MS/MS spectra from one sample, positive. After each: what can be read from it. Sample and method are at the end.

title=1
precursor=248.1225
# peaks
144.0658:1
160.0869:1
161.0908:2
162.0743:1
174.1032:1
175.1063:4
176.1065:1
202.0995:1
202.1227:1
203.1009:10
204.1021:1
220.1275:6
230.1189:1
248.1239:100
Losses from the precursor: CO to 220.1275, CH3NO to 203.1009. By mass alone: 174.1032 C10H12N3+, 160.0869 C9H10N3+, 144.0658 C6H10NO3+. tR 93 s.

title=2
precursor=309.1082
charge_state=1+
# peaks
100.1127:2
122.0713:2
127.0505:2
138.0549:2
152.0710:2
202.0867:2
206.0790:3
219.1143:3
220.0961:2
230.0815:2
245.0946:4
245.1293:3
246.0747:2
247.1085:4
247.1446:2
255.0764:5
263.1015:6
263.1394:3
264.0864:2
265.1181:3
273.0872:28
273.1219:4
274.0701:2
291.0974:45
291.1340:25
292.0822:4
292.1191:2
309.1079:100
Likely formula C14H16N2O6 ([M+H]+, ion C14H17N2O6+). tR 93 s.
Peak assignments: 127.0505: C5H7N2O2+ | 202.0867: C12H12NO2+ | 247.1085: C13H15N2O3+ (CH2O3 lost) | 255.0764: C14H11N2O3+ (3 H2O lost) | 265.1181: C13H17N2O4+ (CO2 lost) | 273.0872: C14H13N2O4+ (2 H2O lost) | 291.0974: C14H15N2O5+ (H2O lost) | 292.0822: C14H14NO6+ (NH3 lost) | 309.1079: C14H17N2O6+ precursor

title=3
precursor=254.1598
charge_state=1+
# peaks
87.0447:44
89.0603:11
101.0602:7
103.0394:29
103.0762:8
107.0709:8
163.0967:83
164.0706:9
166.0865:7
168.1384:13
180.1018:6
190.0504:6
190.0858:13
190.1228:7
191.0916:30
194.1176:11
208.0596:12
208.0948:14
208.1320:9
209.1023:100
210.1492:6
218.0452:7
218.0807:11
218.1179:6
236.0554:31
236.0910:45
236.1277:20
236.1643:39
Likely formula C10H20O6 ([M+NH4]+, ion C10H24NO6+). tR 98 s.
Peak assignments: 87.0447: C4H7O2+ | 89.0603: C4H9O2+ | 101.0602: C5H9O2+ | 103.0394: C4H7O3+ | 103.0762: C5H11O2+ | 107.0709: C4H11O3+ | 163.0967: C7H15O4+ (C3H9NO2 lost) | 166.0865: C9H12NO2+ (CH12O4 lost) | 191.0916: C8H15O5+ (C2H9NO lost) | 209.1023: C8H17O6+ (C2H7N lost)

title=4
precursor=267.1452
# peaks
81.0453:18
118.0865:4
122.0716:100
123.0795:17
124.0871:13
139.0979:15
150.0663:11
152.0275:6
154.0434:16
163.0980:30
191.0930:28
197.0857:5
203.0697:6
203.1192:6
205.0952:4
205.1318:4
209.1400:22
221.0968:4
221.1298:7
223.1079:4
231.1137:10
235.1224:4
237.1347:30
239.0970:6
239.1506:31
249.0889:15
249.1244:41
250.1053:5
Losses from the precursor: CO to 239.1506, CH2O to 237.1347. By mass alone: 163.0980 C8H11N4+, 139.0979 C6H11N4+, 124.0871 C6H10N3+, 122.0716 C6H8N3+, 81.0453 C4H5N2+. tR 99 s.

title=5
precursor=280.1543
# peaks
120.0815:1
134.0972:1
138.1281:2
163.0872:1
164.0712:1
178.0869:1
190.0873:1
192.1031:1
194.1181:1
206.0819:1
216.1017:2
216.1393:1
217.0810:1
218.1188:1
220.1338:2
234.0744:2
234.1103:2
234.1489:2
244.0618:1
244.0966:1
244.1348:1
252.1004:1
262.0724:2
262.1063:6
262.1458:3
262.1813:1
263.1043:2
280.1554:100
Composition C15H22NO4+; not identified further. tR 101 s.

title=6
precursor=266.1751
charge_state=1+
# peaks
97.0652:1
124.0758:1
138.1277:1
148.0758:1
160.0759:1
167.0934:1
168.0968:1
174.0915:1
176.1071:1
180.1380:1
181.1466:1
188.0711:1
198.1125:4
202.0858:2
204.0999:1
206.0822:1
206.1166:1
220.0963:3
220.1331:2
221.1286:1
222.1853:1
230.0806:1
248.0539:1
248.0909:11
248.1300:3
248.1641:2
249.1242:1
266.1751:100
Composition C15H24NO3+; not identified further. tR 102 s.

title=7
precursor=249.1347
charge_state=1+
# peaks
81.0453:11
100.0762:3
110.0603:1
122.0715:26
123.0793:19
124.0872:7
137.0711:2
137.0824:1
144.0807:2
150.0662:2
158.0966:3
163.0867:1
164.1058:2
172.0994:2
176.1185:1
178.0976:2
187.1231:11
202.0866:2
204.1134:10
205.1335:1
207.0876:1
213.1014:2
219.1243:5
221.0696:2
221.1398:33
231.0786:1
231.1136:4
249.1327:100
Losses from the precursor: CO to 221.1398, CH2O to 219.1243, CH3NO to 204.1134. Candidate ion formulas, none certain: C12H17N4O2+ (score 0.87, explains 90%). Top candidate: [M+H]+ of C12H16N4O2. If C12H17N4O2+: main product ions: 219.1243 C11H15N4O+, 204.1134 C11H14N3O+, 178.0976 C9H12N3O+, 163.0867 C9H11N2O+, 158.0966 C11H12N+, 150.0662 C7H8N3O+, 144.0807 C10H10N+, 137.0711 C7H9N2O+, 124.0872 C6H10N3+, 122.0715 C6H8N3+, 100.0762 C5H10NO+, 81.0453 C4H5N2+. tR 102 s.

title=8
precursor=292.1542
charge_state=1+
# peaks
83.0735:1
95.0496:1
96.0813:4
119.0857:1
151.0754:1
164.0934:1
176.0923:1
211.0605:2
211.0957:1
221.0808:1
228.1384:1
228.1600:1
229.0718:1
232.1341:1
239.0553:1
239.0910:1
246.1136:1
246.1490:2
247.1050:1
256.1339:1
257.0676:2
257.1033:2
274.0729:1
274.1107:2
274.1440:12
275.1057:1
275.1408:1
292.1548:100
Likely formula C16H21NO4 ([M+H]+, ion C16H22NO4+). tR 106 s.
Candidates for C16H21NO4 [M+H]+, with the chance of each: O=C1CC2CC3C(=O)C4(O)N5CCCC13C4(C2)C(O)CC5 10% | other 90%
Peak assignments: 95.0496: C6H7O+ | 96.0813: C6H10N+ | 119.0857: C9H11+ | 151.0754: C9H11O2+ | 176.0923: C7H14NO4+ | 221.0808: C12H13O4+ (C4H9N lost) | 228.1384: C15H18NO+ (CH2O2 + H2O lost) | 232.1341: C14H18NO2+ (C2H4O2 lost) | 246.1136: C14H16NO3+ (C2H6O lost) | 246.1490: C15H20NO2+ (CH2O2 lost) | 256.1339: C16H18NO2+ (2 H2O lost) | 274.1440: C16H20NO3+ (H2O lost) | 292.1548: C16H22NO4+ precursor

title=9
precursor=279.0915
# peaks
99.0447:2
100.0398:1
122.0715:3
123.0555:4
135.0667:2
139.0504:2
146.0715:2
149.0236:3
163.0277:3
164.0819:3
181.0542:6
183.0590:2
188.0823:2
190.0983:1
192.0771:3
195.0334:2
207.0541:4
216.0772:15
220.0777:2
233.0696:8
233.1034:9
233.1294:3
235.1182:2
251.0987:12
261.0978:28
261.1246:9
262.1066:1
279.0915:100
By mass alone: 146.0715 C8H8N3+, 139.0504 C6H7N2O2+, 135.0667 C6H7N4+, 123.0555 C6H7N2O+, 122.0715 C6H8N3+, 100.0398 C4H6NO2+, 99.0447 C5H7O2+. tR 107 s.

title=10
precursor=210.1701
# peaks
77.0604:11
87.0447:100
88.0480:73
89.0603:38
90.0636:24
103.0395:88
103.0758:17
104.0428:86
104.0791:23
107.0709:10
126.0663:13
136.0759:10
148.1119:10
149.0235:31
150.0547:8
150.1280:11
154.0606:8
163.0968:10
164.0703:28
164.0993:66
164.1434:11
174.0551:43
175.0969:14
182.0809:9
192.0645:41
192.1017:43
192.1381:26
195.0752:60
By mass alone: 107.0709 C4H11O3+. tR 108 s.

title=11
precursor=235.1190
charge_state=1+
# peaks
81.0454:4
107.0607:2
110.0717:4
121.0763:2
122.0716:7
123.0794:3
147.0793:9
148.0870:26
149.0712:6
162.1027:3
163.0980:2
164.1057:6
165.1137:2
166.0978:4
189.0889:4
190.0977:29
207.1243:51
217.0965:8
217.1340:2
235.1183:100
Tentative composition C11H15N4O2+. This spectrum alone may not be enough to confirm it. tR 110 s.
Candidates, with the chance of each: Cyclo(his-pro), O=C1C(Cc2cnc[nH]2)N=C(O)C2CCCN12 as [M+H]+ 31% | Pro-His, O=C(O)C(Cc1cnc[nH]1)NC(=O)C1CCCN1 as [M+H-H2O]+ 3% | other 66%
Peak assignments: 81.0454: C4H5N2+ | 110.0717: C5H8N3+ | 122.0716: C6H8N3+ | 147.0793: C8H9N3+• | 148.0870: C8H10N3+ (C3H5NO2 lost) | 149.0712: C8H9N2O+ (C3H6N2O lost) | 162.1027: C9H12N3+ (C2H3NO2 lost) | 164.1057: C8H12N4+• | 166.0978: C8H12N3O+ (C3H3NO lost) | 190.0977: C10H12N3O+ (CH3NO lost) | 207.1243: C10H15N4O+ (CO lost) | 235.1183: C11H15N4O2+ precursor

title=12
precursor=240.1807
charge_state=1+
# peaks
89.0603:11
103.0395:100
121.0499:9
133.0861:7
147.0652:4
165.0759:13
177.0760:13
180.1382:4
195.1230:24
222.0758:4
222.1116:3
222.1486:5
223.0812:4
Likely formula C10H22O5 ([M+NH4]+, ion C10H26NO5+). tR 112 s.
Peak assignments: 89.0603: C4H9O2+ | 103.0395: C4H7O3+ | 121.0499: C4H9O4+ | 195.1230: C8H19O5+ (C2H7N lost)

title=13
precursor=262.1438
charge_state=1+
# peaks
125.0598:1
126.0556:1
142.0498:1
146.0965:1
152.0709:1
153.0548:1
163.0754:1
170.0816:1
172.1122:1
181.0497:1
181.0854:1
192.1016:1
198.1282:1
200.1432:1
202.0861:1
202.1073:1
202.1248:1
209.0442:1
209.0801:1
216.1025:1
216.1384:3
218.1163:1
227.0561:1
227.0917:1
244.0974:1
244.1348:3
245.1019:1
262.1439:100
Composition C15H20NO3+; not identified further. tR 112 s.
Peak assignments: 125.0598: C7H9O2+ | 126.0556: C6H8NO2+ | 142.0498: C6H8NO3+ | 146.0965: C10H12N+ | 152.0709: C8H10NO2+ | 153.0548: C8H9O3+ | 163.0754: C10H11O2+ (C5H9NO lost) | 170.0816: C8H12NO3+ (C7H8 lost) | 172.1122: C12H14N+ (C3H6O3 lost) | 181.0854: C10H13O3+ (C5H7N lost) | 192.1016: C11H14NO2+ (C4H6O lost) | 198.1282: C14H16N+ (CH2O2 + H2O lost) | 200.1432: C14H18N+ (CH2O3 lost) | 202.0861: C12H12NO2+ (C3H8O lost) | 216.1025: C13H14NO2+ (C2H6O lost) | 216.1384: C14H18NO+ (CH2O2 lost) | 262.1439: C15H20NO3+ precursor

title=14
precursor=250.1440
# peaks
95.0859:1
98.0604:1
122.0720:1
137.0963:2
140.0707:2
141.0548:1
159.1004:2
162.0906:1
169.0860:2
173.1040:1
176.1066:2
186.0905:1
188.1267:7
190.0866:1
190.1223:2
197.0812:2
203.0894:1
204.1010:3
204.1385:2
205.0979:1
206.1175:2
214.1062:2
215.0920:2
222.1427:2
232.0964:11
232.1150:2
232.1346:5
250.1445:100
Tentative composition C14H20NO3+. tR 115 s.

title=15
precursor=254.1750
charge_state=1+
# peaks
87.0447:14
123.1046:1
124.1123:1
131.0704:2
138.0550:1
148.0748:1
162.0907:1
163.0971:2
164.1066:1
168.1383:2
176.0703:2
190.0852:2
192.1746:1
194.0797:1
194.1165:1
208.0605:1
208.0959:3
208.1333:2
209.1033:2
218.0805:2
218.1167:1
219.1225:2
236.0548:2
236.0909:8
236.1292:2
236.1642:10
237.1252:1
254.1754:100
Tentative composition C14H24NO3+. tR 116 s.
Peak assignments: 87.0447: C4H7O2+ | 124.1123: C8H14N+ | 131.0704: C6H11O3+ | 138.0550: C7H8NO2+ | 164.1066: C10H14NO+ (C4H10O2 lost) | 168.1383: C10H18NO+ (C4H6O2 lost) | 192.1746: C13H22N+ (CH2O3 lost) | 208.1333: C12H18NO2+ (C2H6O lost) | 236.1642: C14H22NO2+ (H2O lost) | 254.1754: C14H24NO3+ precursor

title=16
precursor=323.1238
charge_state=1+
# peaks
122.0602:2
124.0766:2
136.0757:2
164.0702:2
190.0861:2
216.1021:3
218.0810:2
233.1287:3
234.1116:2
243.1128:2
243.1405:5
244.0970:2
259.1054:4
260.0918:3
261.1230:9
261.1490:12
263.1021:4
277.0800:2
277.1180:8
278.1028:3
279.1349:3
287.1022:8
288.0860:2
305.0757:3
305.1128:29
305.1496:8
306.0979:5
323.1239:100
Composition C15H19N2O6+; not identified further. tR 116 s.

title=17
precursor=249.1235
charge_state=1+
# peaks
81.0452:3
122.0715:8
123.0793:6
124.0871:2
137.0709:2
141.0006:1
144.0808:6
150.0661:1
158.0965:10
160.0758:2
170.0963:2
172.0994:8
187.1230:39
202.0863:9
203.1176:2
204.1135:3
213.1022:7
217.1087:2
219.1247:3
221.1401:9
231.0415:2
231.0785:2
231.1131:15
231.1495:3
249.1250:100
Likely formula C13H16N2O3 ([M+H]+, ion C13H17N2O3+). tR 117 s.
Peak assignments: 81.0452: C4H5N2+ | 144.0808: C10H10N+ | 158.0965: C11H12N+ (C2H5NO3 lost) | 160.0758: C10H10NO+ (C3H7NO2 lost) | 170.0963: C12H12N+ (CH5NO3 lost) | 172.0994: C11H12N2+• | 187.1230: C12H15N2+ (CH2O3 lost) | 202.0863: C12H12NO2+ (CH5NO lost) | 203.1176: C12H15N2O+ (CH2O2 lost) | 213.1022: C13H13N2O+ (2 H2O lost) | 231.1131: C13H15N2O2+ (H2O lost) | 249.1250: C13H17N2O3+ precursor

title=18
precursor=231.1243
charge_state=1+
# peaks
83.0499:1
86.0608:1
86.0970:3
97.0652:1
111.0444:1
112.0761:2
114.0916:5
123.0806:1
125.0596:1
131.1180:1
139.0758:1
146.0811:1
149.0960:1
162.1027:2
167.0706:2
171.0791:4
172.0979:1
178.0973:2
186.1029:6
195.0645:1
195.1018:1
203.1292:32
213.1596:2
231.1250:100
Losses from the precursor: CO to 203.1292, CH3NO to 186.1029. Candidate ion formulas, none certain: C12H15N4O+ (score 0.81, explains 71%). Top candidate: [M+H]+ of C12H14N4O. If C12H15N4O+: fragments: 203.1292 C11H15N4+, 186.1029 C11H12N3+, 178.0973 C9H12N3O+, 162.1027 C9H12N3+, 114.0916 C6H12NO+, 112.0761 C6H10NO+. tR 120 s.

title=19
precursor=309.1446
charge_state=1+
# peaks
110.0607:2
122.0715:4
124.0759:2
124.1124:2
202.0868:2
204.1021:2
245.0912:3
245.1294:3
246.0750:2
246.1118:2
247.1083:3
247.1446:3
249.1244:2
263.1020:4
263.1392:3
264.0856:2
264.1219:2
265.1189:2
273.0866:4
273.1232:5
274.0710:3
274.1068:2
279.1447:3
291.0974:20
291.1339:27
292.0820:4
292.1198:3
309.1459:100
Composition C15H21N2O5+; not identified further. tR 120 s.

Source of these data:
Species named by the depositors: Bacillariophyta
Acquired on: Q Exactive
Preparation in this study: Culture extracts concentrated by PPL solid-phase extraction; analysed on a Q Exactive LC-MS.
Extract: PPL solid-phase extraction
Project: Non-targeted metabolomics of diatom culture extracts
